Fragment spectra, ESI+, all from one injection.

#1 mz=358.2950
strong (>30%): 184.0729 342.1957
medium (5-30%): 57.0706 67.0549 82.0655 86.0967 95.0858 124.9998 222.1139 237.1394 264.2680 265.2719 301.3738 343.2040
By mass alone: 95.0858 C7H11+, 86.0967 C5H12N+, 82.0655 C5H8N+, 67.0549 C5H7+, 57.0706 C4H9+. Retention 9.5 min.

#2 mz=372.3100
strong (>30%): 283.2626 [C18H35O2+] 356.2129
medium (5-30%): 57.0706 [C4H9+] 73.0290 [C3H5O2+] 81.0702 [C6H9+] 89.0602 133.0856 344.1759
weak (<5%): 69.0705 [C5H9+] 71.0861 [C5H11+] 167.1705 184.0734 356.1748 357.2188
Ion formula probably C21H42NO4+. This scan alone may not settle the call. Retention 9.5 min.

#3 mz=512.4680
strong (>30%): 89.0601 133.0859
medium (5-30%): 57.0708 [C4H9+] 69.0703 [C5H9+] 169.9256 184.0742
Ion formula probably C31H62NO4+. This scan alone may not settle the call. Retention 9.5 min.

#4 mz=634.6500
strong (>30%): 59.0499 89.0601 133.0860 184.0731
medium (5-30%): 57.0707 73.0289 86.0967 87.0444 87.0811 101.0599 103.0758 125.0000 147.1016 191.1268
By mass alone: 89.0601 C4H9O2+, 87.0444 C4H7O2+, 86.0967 C5H12N+, 73.0289 C3H5O2+, 59.0499 C3H7O+, 57.0707 C4H9+. Often a marker: 89.0601 (polyethylene glycol unit); isomers are possible. Retention 9.5 min.

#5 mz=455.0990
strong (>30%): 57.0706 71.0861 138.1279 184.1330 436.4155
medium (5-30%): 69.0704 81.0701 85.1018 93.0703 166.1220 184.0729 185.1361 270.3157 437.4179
By mass alone: 138.1279 C9H16N+, 93.0703 C7H9+, 85.1018 C6H13+, 81.0701 C6H9+, 71.0861 C5H11+, 69.0704 C5H9+, 57.0706 C4H9+. Retention 9.5 min.

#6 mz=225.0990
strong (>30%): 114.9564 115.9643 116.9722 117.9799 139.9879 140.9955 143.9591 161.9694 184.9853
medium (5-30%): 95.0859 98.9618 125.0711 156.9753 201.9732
Likely inorganic or metal-containing ion. This scan alone may not settle the call. Retention 9.5 min.

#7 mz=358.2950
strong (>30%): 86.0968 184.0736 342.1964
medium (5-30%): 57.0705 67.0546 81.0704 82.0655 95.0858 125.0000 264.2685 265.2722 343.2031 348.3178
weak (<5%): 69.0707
By mass alone: 95.0858 C7H11+, 86.0968 C5H12N+, 82.0655 C5H8N+, 81.0704 C6H9+, 67.0546 C5H7+, 57.0705 C4H9+. Retention 9.5 min.

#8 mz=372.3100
strong (>30%): 283.2626 [C18H35O2+] 356.2118
medium (5-30%): 57.0706 [C4H9+] 71.0862 [C5H11+] 73.0289 [C3H5O2+] 81.0705 [C6H9+] 83.0859 [C6H11+] 89.0603 109.1014 [C8H13+] 184.0732 327.2029 344.1762
weak (<5%): 133.0862 201.0290
Ion formula probably C21H42NO4+. This scan alone may not settle the call. Retention 9.5 min.

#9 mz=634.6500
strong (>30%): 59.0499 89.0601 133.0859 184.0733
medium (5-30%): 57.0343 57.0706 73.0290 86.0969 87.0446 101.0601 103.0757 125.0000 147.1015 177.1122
By mass alone: 89.0601 C4H9O2+, 87.0446 C4H7O2+, 86.0969 C5H12N+, 73.0290 C3H5O2+, 59.0499 C3H7O+, 57.0706 C4H9+, 57.0343 C3H5O+. Often a marker: 89.0601 (polyethylene glycol unit); isomers are possible. Retention 9.5 min.

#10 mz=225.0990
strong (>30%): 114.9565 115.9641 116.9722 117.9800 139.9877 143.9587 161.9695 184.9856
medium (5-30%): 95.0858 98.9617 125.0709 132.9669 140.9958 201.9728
Likely inorganic or metal-containing ion. This scan alone may not settle the call. Retention 9.5 min.

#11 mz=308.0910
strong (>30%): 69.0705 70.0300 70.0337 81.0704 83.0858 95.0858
Ion formula probably C18H14NO4+. This scan alone may not settle the call. Retention 9.6 min.

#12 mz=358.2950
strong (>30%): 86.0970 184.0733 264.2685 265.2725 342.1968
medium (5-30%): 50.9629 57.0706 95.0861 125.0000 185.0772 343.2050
By mass alone: 95.0861 C7H11+, 86.0970 C5H12N+, 57.0706 C4H9+. Retention 9.6 min.

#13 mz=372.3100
strong (>30%): 283.2626 [C18H35O2+] 356.2115
medium (5-30%): 55.0550 [C4H7+] 57.0706 [C4H9+] 71.0862 [C5H11+] 73.0288 [C3H5O2+] 95.0858 [C7H11+] 184.0739 327.2015 344.1742 357.2180
weak (<5%): 89.0600 133.0862 269.2656
Ion formula probably C21H42NO4+. This scan alone may not settle the call. Retention 9.6 min.

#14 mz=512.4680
strong (>30%): 57.0705 [C4H9+] 59.0497 [C3H7O+] 89.0602 133.0852
medium (5-30%): 69.9868 81.0101 184.0725 222.8886 230.7411 236.0339 349.3942 416.4206
Ion formula probably C31H62NO4+. Retention 9.6 min.

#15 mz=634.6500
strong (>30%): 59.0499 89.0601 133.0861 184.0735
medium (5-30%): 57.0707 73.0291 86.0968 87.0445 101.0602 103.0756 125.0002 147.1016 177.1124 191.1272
By mass alone: 89.0601 C4H9O2+, 87.0445 C4H7O2+, 86.0968 C5H12N+, 73.0291 C3H5O2+, 59.0499 C3H7O+, 57.0707 C4H9+. Often a marker: 89.0601 (polyethylene glycol unit); isomers are possible. Retention 9.6 min.

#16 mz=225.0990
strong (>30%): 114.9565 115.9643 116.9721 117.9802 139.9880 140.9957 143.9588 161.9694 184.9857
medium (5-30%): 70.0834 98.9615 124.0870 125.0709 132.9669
Likely inorganic or metal-containing ion. This scan alone may not settle the call. Retention 9.6 min.

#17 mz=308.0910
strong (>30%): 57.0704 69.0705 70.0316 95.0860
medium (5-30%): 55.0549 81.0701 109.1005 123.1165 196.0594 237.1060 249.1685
Ion formula probably C18H14NO4+. This scan alone may not settle the call. Retention 9.6 min.

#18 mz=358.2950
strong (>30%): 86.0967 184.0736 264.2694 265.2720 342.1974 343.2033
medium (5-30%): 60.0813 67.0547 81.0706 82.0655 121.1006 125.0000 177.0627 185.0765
By mass alone: 86.0967 C5H12N+, 82.0655 C5H8N+, 81.0706 C6H9+, 67.0547 C5H7+, 60.0813 C3H10N+. Retention 9.6 min.

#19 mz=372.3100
strong (>30%): 283.2630 [C18H35O2+] 356.2120
medium (5-30%): 57.0706 [C4H9+] 71.0861 [C5H11+] 73.0290 [C3H5O2+] 81.0703 [C6H9+] 83.0858 [C6H11+] 88.0758 [C4H10NO+] 89.0600 95.0858 [C7H11+] 133.0860 184.0725 344.1754
Ion formula probably C21H42NO4+. This scan alone may not settle the call. Retention 9.6 min.

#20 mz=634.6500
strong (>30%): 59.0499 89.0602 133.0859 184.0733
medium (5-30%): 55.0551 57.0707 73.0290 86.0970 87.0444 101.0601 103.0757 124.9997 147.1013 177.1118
By mass alone: 89.0602 C4H9O2+, 87.0444 C4H7O2+, 86.0970 C5H12N+, 73.0290 C3H5O2+, 59.0499 C3H7O+, 57.0707 C4H9+, 55.0551 C4H7+. Often a marker: 89.0602 (polyethylene glycol unit); isomers are possible. Retention 9.6 min.

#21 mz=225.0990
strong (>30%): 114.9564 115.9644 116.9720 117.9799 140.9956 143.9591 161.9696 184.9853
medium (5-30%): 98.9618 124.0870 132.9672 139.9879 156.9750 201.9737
Likely inorganic or metal-containing ion. This scan alone may not settle the call. Retention 9.6 min.

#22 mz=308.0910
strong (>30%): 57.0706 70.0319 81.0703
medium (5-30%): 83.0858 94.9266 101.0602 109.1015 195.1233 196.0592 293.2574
Ion formula probably C18H14NO4+. This scan alone may not settle the call. Retention 9.6 min.

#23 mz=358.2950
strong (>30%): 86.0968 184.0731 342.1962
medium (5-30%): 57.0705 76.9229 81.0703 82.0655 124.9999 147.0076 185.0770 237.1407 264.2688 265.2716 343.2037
By mass alone: 86.0968 C5H12N+, 82.0655 C5H8N+, 81.0703 C6H9+, 57.0705 C4H9+. Retention 9.6 min.

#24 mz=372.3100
strong (>30%): 283.2628 [C18H35O2+] 356.2127
medium (5-30%): 57.0705 [C4H9+] 73.0290 [C3H5O2+] 327.1999 344.1745
weak (<5%): 71.0862 [C5H11+] 76.0605 82.0736 83.0857 86.0963 88.0762 89.0602 152.9435
Ion formula probably C21H42NO4+. This scan alone may not settle the call. Retention 9.6 min.

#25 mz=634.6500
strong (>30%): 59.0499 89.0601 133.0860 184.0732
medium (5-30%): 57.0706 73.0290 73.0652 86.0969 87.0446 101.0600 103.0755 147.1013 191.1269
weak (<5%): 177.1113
By mass alone: 89.0601 C4H9O2+, 87.0446 C4H7O2+, 86.0969 C5H12N+, 73.0290 C3H5O2+, 59.0499 C3H7O+, 57.0706 C4H9+. Often a marker: 89.0601 (polyethylene glycol unit); isomers are possible. Retention 9.6 min.

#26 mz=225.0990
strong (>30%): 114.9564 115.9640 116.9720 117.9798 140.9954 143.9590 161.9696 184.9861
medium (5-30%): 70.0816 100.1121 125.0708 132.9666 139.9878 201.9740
Likely inorganic or metal-containing ion. This scan alone may not settle the call. Retention 9.6 min.

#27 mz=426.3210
strong (>30%): 57.0705 [C4H9+] 69.0704 [C5H9+] 89.0600 101.0598 [C5H9O2+] 184.1329 [C10H18NO2+] 408.3835
medium (5-30%): 205.8848
Ion formula probably C24H44NO5+. This scan alone may not settle the call. Retention 9.6 min.
Structure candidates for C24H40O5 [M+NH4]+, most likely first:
Muricholic acid, CC(CCC(=O)O)C1CCC2C3C(O)C(O)C4CC(O)CCC4(C)C3CCC12C, p=21%
none of these, p=79%

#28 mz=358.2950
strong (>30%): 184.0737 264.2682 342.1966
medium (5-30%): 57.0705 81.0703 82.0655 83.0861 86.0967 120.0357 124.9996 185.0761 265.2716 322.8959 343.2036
By mass alone: 86.0967 C5H12N+, 83.0861 C6H11+, 82.0655 C5H8N+, 81.0703 C6H9+, 57.0705 C4H9+. Retention 9.6 min.

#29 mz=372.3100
strong (>30%): 283.2626 [C18H35O2+] 356.2120
medium (5-30%): 57.0706 [C4H9+] 69.0705 [C5H9+] 71.0863 [C5H11+] 73.0290 [C3H5O2+] 89.0602 95.0859 [C7H11+] 327.2000 344.1761
weak (<5%): 55.0550 [C4H7+] 81.0701 [C6H9+] 184.0735 324.6724
Ion formula probably C21H42NO4+. This scan alone may not settle the call. Retention 9.6 min.

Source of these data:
Source: Papio
Mass spectrometer: Q Exactive
Preparation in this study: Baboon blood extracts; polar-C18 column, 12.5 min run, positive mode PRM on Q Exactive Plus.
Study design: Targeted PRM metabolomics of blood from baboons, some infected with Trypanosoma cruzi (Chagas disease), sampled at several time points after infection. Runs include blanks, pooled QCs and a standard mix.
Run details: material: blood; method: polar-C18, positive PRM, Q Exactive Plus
Dataset: Massive UTEP BB Pos PRM 04192019
